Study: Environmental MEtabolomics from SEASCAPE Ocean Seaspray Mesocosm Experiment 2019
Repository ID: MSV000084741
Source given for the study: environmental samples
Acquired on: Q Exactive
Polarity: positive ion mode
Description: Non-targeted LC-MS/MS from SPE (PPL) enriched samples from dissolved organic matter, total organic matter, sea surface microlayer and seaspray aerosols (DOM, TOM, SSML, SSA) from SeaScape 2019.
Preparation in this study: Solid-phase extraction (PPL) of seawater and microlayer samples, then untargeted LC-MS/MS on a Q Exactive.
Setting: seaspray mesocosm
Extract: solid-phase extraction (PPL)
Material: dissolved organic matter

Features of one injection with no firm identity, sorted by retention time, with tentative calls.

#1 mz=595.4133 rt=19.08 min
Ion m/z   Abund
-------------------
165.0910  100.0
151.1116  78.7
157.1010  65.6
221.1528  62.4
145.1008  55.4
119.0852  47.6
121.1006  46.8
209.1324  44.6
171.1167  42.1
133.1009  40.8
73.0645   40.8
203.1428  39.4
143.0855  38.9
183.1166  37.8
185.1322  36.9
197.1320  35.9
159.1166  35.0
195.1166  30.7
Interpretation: Low-mass fragments fit 171.1167 C13H15+, 165.0910 C10H13O2+, 157.1010 C12H13+, 151.1116 C10H15O+, 145.1008 C11H13+, 133.1009 C10H13+, 121.1006 C9H13+, 119.0852 C9H11+. Tentative formulas, best first: C41H55O3+, score 0.81; C33H59N2O5S+, score 0.10. Top candidate: [M+H]+ of C41H54O3. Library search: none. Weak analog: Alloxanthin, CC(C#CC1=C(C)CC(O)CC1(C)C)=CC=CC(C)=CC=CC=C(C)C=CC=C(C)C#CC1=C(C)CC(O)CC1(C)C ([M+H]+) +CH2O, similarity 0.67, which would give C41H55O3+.

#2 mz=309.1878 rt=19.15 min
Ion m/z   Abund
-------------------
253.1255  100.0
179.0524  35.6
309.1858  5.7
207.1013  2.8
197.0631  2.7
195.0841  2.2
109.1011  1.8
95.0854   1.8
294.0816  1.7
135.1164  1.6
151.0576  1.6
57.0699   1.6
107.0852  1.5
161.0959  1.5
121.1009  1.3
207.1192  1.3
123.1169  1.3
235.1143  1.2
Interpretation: Neutral losses: C4H8 to 253.1255. Best ion formula, uncertain: C18H29O2S+.

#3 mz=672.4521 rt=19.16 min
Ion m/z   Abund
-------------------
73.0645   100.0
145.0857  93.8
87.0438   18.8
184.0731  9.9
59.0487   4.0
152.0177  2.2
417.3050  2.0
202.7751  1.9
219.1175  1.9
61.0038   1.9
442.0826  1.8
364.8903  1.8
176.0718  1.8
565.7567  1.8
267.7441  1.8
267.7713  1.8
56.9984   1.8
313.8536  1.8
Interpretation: C32H66NO13+; most likely C32H62O13 as [M+NH4]+. No structure assigned.

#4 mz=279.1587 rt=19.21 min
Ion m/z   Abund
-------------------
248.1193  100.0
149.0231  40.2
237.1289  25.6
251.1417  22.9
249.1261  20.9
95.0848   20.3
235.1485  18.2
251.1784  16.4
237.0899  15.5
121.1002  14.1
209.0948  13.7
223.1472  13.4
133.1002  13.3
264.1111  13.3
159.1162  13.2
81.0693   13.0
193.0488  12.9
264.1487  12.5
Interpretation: Neutral losses: C6H10O4 to 133.1002. Ion formula C16H23O4+; adduct and structure open. A better scan would help confirm this.

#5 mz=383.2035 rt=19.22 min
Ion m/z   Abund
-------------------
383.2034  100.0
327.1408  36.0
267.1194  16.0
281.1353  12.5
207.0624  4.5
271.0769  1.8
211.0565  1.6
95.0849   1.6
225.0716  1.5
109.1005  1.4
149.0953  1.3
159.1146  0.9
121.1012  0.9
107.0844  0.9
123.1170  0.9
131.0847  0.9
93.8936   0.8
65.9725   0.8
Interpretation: Neutral losses: C4H8 to 327.1408. Likely Tributyl citrate, CCCCOC(=O)CC(O)(CC(=O)OCCCC)C(=O)OCCCC (C18H32O7, [M+Na]+). Likely class: Carboxylic acids and derivatives.
Structure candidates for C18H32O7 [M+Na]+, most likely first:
  Tributyl citrate, CCCCOC(=O)CC(O)(CC(=O)OCCCC)C(=O)OCCCC: 0.87
  tris(2-methylpropyl) 2-hydroxypropane-1,2,3-tricarboxylate, CC(C)COC(=O)CC(O)(CC(=O)OCC(C)C)C(=O)OCC(C)C: 0.06
  none of these: 0.07

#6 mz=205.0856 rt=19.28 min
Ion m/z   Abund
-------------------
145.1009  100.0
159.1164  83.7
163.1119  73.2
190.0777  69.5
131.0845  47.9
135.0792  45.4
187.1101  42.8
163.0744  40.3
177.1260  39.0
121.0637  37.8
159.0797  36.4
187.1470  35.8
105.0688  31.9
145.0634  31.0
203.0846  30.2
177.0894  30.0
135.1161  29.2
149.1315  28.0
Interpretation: Neutral losses: C2H2O to 163.0744, CH2O2 to 159.0797, C2H4O2 to 145.0634, C2H2O3 to 131.0845. Best ion formula, uncertain: C12H13O3+. A better scan would help confirm this.

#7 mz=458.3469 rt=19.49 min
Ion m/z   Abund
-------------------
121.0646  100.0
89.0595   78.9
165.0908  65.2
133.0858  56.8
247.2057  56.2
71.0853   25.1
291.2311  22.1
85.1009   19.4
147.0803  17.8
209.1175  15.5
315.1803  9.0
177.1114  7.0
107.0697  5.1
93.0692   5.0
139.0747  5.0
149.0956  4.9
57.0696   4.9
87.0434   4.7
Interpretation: Tentatively CCCCCCCCCc1ccc(OCCOCCOCCOCCOCCO)cc1 or a related isomer (C25H44O6, [M+NH4]+).
Structure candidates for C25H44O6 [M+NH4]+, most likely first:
  CCCCCCCCCc1ccc(OCCOCCOCCOCCOCCO)cc1: 0.17
  CCCCCCC(C)(C)c1ccc(OCCOCCOCCOCCOCCO)cc1: 0.13
  none of these: 0.70

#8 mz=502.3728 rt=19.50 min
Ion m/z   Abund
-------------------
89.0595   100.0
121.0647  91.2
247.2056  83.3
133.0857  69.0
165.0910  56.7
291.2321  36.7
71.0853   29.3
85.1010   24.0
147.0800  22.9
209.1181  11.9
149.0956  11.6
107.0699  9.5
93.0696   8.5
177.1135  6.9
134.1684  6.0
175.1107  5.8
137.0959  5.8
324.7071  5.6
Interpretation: Tentatively CCCCCCCCCc1ccc(OCCOCCOCCOCCOCCOCCO)cc1 or a related isomer (C27H48O7, [M+NH4]+). Likely class: Phenol ethers.
Structure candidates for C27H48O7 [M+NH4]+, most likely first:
  CCCCCCCCCc1ccc(OCCOCCOCCOCCOCCOCCO)cc1: 0.41
  CCCCCCC(C)(C)c1ccc(OCCOCCOCCOCCOCCOCCO)cc1: 0.15
  CCCCCCCCCc1ccccc1OCCOCCOCCOCCOCCOCCO: 0.05
  none of these: 0.39

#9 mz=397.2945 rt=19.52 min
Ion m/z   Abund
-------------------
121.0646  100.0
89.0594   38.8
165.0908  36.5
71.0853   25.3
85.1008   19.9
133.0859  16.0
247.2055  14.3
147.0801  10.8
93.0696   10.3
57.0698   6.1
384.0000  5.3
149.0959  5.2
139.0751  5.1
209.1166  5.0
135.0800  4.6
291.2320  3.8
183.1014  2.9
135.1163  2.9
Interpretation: Tentatively nonoxynol 4, CCCCCCCCCc1ccc(OCCOCCOCCOCCO)cc1 or a related isomer (C23H40O5, [M+H]+).
Structure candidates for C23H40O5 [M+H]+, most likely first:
  CCCCCCC(C)(C)c1ccc(OCCOCCOCCOCCO)cc1: 0.17
  nonoxynol 4, CCCCCCCCCc1ccc(OCCOCCOCCOCCO)cc1: 0.15
  none of these: 0.68

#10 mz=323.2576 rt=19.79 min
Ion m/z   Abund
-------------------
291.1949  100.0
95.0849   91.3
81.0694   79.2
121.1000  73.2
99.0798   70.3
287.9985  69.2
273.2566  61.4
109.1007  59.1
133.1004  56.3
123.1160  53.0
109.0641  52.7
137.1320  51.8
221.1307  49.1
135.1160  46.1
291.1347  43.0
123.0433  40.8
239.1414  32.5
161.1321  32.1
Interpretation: Ion formula C20H35O3+; adduct and structure open.

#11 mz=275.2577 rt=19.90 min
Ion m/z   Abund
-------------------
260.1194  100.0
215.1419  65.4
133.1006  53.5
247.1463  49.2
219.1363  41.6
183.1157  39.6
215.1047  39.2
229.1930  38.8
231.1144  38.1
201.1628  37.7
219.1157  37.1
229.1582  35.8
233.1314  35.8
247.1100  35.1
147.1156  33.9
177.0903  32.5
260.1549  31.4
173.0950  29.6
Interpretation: Ion formula C16H35O3+; adduct and structure open. A better scan would help confirm this.

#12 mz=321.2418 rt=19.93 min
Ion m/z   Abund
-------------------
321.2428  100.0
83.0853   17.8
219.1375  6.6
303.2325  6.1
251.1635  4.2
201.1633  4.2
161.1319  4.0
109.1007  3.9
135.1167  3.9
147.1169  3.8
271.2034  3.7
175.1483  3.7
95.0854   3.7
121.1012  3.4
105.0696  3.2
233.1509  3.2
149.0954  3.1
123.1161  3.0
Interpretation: C20H33O3+; most likely C20H32O3 as [M+H]+. No structure assigned.

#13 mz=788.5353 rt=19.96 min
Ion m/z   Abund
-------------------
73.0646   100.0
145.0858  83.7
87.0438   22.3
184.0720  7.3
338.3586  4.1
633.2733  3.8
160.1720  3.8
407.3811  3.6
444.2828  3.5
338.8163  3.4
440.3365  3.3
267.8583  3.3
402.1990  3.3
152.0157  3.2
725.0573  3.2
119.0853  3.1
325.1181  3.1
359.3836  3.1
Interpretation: Low-mass fragments fit 145.0858 C7H13O3+, 87.0438 C4H7O2+, 73.0646 C4H9O+. Formula: undetermined. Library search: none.

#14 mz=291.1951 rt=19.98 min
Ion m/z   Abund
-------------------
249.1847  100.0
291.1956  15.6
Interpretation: Neutral losses: C2H2O to 249.1847. Ion formula C18H27O3+; adduct and structure open. A better scan would help confirm this.

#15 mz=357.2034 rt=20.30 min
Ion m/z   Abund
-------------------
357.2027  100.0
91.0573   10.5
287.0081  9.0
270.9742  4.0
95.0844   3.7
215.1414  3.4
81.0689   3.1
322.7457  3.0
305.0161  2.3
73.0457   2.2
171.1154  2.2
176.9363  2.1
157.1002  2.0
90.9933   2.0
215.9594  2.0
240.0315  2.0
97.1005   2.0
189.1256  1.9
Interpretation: Best ion formula, uncertain: C20H30NaO4+. A better scan would help confirm this.

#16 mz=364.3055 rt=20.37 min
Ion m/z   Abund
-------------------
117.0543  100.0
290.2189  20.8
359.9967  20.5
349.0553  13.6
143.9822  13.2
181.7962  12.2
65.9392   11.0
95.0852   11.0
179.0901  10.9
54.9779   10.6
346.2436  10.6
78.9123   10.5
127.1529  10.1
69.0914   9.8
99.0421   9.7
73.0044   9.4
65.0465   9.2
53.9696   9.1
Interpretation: Best ion formula, uncertain: C19H42NO5+. A better scan would help confirm this.

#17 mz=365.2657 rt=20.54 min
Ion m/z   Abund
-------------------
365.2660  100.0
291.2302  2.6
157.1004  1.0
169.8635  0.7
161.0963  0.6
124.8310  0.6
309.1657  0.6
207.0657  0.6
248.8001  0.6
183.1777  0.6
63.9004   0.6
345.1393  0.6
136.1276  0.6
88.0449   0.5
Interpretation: Best ion formula, uncertain: C20H38NaO4+. This ion alone may not settle the call.

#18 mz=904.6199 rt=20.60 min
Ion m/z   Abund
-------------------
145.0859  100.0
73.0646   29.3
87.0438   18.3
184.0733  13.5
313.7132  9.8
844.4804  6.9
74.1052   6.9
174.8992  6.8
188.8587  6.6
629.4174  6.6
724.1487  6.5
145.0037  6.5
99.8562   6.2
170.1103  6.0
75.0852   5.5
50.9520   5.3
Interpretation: Low-mass fragments fit 145.0859 C7H13O3+, 87.0438 C4H7O2+, 73.0646 C4H9O+. Formula: undetermined. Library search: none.

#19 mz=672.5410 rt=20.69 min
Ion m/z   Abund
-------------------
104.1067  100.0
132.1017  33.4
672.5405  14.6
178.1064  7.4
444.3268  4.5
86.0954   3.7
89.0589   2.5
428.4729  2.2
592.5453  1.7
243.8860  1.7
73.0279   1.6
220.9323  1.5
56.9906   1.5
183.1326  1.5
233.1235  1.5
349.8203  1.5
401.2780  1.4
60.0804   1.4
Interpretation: C38H74NO8+; most likely C38H73NO8 as [M+H]+. No structure assigned.

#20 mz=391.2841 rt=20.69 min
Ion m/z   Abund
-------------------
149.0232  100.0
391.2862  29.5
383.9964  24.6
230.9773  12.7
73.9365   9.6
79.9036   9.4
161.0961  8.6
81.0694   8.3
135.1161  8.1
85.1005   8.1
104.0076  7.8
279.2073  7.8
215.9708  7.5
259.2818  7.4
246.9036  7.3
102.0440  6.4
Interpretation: Tentatively Dioctyl Phthalate, CCCCCCCCOC(=O)c1ccccc1C(=O)OCCCCCCCC or a related isomer (C24H38O4, [M+H]+).
Structure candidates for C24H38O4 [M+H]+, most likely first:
  Dioctyl Phthalate, CCCCCCCCOC(=O)c1ccccc1C(=O)OCCCCCCCC: 0.04
  Diisooctyl phthalate, CC(C)CCCCCOC(=O)c1ccccc1C(=O)OCCCCCC(C)C: 0.04
  Di-n-2-propylpentylphthalate, CCCC(CCC)COC(=O)c1ccccc1C(=O)OCC(CCC)CCC: 0.03
  none of these: 0.89

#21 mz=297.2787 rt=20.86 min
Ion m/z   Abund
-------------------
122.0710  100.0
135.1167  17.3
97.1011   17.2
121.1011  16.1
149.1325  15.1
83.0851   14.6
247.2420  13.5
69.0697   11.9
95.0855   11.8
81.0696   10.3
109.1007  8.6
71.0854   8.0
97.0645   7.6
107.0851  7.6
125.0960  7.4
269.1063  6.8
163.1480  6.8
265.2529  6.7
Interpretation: Ion formula C19H37O2+; adduct and structure open.

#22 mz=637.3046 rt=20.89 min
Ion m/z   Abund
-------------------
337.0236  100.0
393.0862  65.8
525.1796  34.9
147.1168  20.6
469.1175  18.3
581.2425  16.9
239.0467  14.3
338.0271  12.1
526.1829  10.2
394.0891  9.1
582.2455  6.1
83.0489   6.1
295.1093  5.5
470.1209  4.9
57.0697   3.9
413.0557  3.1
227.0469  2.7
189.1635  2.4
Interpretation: Neutral losses: C4H8 to 581.2425. C33H51O8P2+; most likely C33H50O8P2 as [M+H]+. No structure assigned.
Structure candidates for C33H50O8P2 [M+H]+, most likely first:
  CC(C)(C)c1ccc(OP2(=O)OCC3(CO2)COP(=O)(Oc2ccc(C(C)(C)C)cc2C(C)(C)C)OC3)c(C(C)(C)C)c1: 0.48
  none of these: 0.52

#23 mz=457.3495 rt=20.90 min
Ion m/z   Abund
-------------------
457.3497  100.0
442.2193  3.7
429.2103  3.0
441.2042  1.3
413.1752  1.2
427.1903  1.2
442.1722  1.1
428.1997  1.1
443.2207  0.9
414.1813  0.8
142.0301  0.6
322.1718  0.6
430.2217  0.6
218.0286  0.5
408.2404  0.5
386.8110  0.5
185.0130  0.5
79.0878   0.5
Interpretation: Ion formula C24H50NaO6+; adduct and structure open. This ion alone may not settle the call.

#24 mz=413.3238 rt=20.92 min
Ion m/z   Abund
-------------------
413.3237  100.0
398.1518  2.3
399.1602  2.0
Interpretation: Ion formula C22H46NaO5+; adduct and structure open. This ion alone may not settle the call.

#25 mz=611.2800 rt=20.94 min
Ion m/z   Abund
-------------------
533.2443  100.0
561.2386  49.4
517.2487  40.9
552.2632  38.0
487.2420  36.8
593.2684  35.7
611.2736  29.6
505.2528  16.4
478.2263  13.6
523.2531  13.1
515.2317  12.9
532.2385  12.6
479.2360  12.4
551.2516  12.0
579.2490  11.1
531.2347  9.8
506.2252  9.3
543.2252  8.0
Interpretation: Neutral losses: H2O to 593.2684. Formula: undetermined. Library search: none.
